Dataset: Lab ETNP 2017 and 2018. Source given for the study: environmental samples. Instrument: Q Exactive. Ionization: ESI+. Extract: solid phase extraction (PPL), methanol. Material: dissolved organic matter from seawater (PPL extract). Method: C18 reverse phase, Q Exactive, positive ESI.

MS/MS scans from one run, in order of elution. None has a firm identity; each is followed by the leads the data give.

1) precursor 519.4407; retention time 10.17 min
• m/z 79.0546 | intensity 12 | assignment C6H7+
• m/z 81.0701 | intensity 62 | assignment C6H9+
• m/z 83.0858 | intensity 16 | assignment C6H11+
• m/z 85.1014 | intensity 20 | assignment C6H13+
• m/z 91.0543 | intensity 10 | assignment C7H7+
• m/z 93.0700 | intensity 16 | assignment C7H9+
• m/z 95.0494 | intensity 8 | assignment C6H7O+
• m/z 95.0856 | intensity 100 | assignment C7H11+
• m/z 97.1012 | intensity 15 | assignment C7H13+
• m/z 105.0701 | intensity 10 | assignment C8H9+
• m/z 107.0856 | intensity 13 | assignment C8H11+
• m/z 109.1014 | intensity 50 | assignment C8H13+
• m/z 111.1169 | intensity 8 | assignment C8H15+
• m/z 119.0856 | intensity 11 | assignment C9H11+
• m/z 121.1013 | intensity 17 | assignment C9H13+
• m/z 123.1171 | intensity 21 | assignment C9H15+
• m/z 133.1019 | intensity 11 | assignment C10H13+
• m/z 135.1171 | intensity 15 | assignment C10H15+
• m/z 137.1324 | intensity 8 | assignment C10H17+
• m/z 211.2060 | intensity 15 | assignment C14H27O+
• m/z 285.2418 | intensity 13 | assignment C17H33O3+
• m/z 519.4409 | intensity 98 | assignment C33H59O4+ (precursor)
Interpretation: Likely formula C33H60O5 ([M+H-H2O]+, ion C33H59O4+). Class: Glycerolipids.

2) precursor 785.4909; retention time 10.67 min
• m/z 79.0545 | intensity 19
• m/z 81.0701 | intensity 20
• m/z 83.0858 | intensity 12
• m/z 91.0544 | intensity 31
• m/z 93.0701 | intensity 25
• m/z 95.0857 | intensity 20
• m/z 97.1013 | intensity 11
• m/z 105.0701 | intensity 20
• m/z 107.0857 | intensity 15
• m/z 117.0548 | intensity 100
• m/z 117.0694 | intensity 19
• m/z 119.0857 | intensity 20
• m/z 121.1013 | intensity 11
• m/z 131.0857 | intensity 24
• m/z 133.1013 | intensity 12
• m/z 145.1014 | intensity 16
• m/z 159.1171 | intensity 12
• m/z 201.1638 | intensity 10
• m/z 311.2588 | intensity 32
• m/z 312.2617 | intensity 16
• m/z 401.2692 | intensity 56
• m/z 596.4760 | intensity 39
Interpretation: Small ions: 159.1171 C12H15+, 145.1014 C11H13+, 133.1013 C10H13+, 131.0857 C10H11+, 121.1013 C9H13+, 119.0857 C9H11+, 117.0548 C5H9O3+, 107.0857 C8H11+, 105.0701 C8H9+, 97.1013 C7H13+, 95.0857 C7H11+, 93.0701 C7H9+, 91.0544 C7H7+, 83.0858 C6H11+, 81.0701 C6H9+, 79.0545 C6H7+. Often a marker: 91.0544 (benzyl or tropylium); isomers are possible.

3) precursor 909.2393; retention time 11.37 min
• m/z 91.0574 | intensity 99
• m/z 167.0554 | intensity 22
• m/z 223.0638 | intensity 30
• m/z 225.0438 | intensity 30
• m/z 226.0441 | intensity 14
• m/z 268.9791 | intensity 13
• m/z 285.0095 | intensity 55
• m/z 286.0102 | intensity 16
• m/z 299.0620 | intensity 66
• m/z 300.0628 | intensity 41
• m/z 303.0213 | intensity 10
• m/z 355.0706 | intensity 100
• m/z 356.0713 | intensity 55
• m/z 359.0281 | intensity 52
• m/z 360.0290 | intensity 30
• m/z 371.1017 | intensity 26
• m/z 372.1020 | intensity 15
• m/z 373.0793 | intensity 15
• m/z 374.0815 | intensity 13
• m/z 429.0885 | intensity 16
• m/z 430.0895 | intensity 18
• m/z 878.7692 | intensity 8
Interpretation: Reads as siloxane background ion.

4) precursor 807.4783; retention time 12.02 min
• m/z 91.0544 | intensity 8 | assignment C7H7+
• m/z 93.0698 | intensity 7 | assignment C7H9+
• m/z 101.0710 | intensity 6
• m/z 117.0545 | intensity 12 | assignment C5H9O3+
• m/z 126.9018 | intensity 5
• m/z 155.9961 | intensity 5
• m/z 176.9928 | intensity 14 | assignment C3H7NaO5P+
• m/z 195.0029 | intensity 100 | assignment C3H9NaO6P+
• m/z 217.1853 | intensity 6
• m/z 394.7447 | intensity 6
• m/z 423.2528 | intensity 40 | assignment C27H35O4+
• m/z 447.2367 | intensity 6
• m/z 454.1475 | intensity 6
• m/z 485.9702 | intensity 6
• m/z 595.4732 | intensity 7 | assignment C39H63O4+
• m/z 617.4584 | intensity 8 | assignment C41H61O4+ (CH12NaO7P lost)
• m/z 635.4661 | intensity 52
• m/z 807.4745 | intensity 34 | assignment C42H73NaO11P+ (precursor)
Interpretation: Best ion formula, uncertain: C42H73NaO11P+.

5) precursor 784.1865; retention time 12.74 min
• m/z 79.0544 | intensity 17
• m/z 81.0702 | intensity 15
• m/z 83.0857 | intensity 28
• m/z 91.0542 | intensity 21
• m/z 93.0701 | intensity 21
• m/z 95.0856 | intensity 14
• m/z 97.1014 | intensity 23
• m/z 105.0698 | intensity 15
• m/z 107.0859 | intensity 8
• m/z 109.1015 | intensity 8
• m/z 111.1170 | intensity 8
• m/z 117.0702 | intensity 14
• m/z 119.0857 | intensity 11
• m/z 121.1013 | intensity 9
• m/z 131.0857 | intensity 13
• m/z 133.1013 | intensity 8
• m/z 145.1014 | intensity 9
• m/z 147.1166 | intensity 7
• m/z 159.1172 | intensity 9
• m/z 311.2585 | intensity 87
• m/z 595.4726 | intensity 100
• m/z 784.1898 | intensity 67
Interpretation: Small ions: 159.1172 C12H15+, 147.1166 C11H15+, 145.1014 C11H13+, 133.1013 C10H13+, 131.0857 C10H11+, 121.1013 C9H13+, 119.0857 C9H11+, 117.0702 C9H9+, 111.1170 C8H15+, 109.1015 C8H13+, 107.0859 C8H11+, 105.0698 C8H9+, 97.1014 C7H13+, 95.0856 C7H11+, 93.0701 C7H9+, 91.0542 C7H7+, 83.0857 C6H11+, 81.0702 C6H9+, 79.0544 C6H7+. Often a marker: 91.0542 (benzyl or tropylium); isomers are possible.

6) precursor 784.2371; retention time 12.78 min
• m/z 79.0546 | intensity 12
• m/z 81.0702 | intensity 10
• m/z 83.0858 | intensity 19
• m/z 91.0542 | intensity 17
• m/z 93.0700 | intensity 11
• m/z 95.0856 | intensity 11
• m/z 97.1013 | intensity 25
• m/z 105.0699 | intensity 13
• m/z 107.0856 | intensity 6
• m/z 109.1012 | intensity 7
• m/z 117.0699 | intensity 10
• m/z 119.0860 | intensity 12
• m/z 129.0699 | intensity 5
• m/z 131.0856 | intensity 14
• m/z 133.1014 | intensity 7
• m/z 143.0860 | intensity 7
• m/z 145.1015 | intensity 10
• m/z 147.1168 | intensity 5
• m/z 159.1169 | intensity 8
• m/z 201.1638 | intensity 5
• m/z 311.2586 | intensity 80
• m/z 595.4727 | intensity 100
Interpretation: Small ions: 159.1169 C12H15+, 147.1168 C11H15+, 145.1015 C11H13+, 143.0860 C11H11+, 133.1014 C10H13+, 131.0856 C10H11+, 129.0699 C10H9+, 119.0860 C9H11+, 117.0699 C9H9+, 109.1012 C8H13+, 107.0856 C8H11+, 105.0699 C8H9+, 97.1013 C7H13+, 95.0856 C7H11+, 93.0700 C7H9+, 91.0542 C7H7+, 83.0858 C6H11+, 81.0702 C6H9+, 79.0546 C6H7+. Often a marker: 91.0542 (benzyl or tropylium); isomers are possible.

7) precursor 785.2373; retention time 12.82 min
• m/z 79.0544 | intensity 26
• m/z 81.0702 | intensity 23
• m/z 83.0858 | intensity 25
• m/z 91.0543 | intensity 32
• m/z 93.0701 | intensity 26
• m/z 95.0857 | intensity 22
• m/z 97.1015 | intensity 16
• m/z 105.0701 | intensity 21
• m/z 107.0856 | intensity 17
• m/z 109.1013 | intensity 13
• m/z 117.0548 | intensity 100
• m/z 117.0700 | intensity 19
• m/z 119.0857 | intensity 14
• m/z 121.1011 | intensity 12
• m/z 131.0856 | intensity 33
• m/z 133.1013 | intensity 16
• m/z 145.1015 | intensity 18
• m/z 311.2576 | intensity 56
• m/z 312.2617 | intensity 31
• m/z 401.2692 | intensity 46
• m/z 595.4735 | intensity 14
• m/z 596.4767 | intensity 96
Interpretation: Small ions: 145.1015 C11H13+, 133.1013 C10H13+, 131.0856 C10H11+, 121.1011 C9H13+, 119.0857 C9H11+, 117.0700 C9H9+, 117.0548 C5H9O3+, 109.1013 C8H13+, 107.0856 C8H11+, 105.0701 C8H9+, 97.1015 C7H13+, 95.0857 C7H11+, 93.0701 C7H9+, 91.0543 C7H7+, 83.0858 C6H11+, 81.0702 C6H9+, 79.0544 C6H7+. Often a marker: 91.0543 (benzyl or tropylium); isomers are possible.

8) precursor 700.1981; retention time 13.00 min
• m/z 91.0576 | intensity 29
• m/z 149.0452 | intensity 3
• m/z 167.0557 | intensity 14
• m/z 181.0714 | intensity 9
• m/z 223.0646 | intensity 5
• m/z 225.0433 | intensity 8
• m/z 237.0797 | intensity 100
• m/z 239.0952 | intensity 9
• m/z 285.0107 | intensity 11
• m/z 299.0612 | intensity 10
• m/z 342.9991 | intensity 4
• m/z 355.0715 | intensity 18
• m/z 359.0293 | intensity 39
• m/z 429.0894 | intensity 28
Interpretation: Reads as siloxane background ion.

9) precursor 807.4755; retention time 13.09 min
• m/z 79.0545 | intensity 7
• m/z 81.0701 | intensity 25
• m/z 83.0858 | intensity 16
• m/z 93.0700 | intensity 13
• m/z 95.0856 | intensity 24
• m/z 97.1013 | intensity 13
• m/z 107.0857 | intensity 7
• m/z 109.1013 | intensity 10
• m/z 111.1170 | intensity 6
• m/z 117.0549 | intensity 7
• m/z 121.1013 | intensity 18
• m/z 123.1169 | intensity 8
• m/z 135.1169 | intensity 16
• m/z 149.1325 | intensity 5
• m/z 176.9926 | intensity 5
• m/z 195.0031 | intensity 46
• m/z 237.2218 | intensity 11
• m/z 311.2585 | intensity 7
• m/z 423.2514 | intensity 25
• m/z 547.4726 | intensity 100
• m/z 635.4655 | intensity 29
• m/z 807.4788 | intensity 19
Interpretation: Small ions: 149.1325 C11H17+, 135.1169 C10H15+, 123.1169 C9H15+, 121.1013 C9H13+, 117.0549 C5H9O3+, 111.1170 C8H15+, 109.1013 C8H13+, 107.0857 C8H11+, 97.1013 C7H13+, 95.0856 C7H11+, 93.0700 C7H9+, 83.0858 C6H11+, 81.0701 C6H9+, 79.0545 C6H7+.

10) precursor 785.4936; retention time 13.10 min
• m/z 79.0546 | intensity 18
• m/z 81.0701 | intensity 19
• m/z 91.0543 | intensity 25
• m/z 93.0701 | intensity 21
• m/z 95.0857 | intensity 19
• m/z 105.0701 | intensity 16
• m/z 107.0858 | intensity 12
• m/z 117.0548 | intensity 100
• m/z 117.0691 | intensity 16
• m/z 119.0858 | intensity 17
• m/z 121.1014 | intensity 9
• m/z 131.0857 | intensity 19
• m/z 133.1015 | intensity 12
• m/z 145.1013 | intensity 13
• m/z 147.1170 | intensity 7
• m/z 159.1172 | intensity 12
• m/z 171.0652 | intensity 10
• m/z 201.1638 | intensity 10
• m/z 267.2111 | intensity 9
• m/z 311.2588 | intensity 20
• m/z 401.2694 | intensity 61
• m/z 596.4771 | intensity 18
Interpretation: Small ions: 171.0652 C8H11O4+, 159.1172 C12H15+, 147.1170 C11H15+, 145.1013 C11H13+, 133.1015 C10H13+, 131.0857 C10H11+, 121.1014 C9H13+, 119.0858 C9H11+, 117.0548 C5H9O3+, 107.0858 C8H11+, 105.0701 C8H9+, 95.0857 C7H11+, 93.0701 C7H9+, 91.0543 C7H7+, 81.0701 C6H9+, 79.0546 C6H7+. Often a marker: 91.0543 (benzyl or tropylium); isomers are possible.
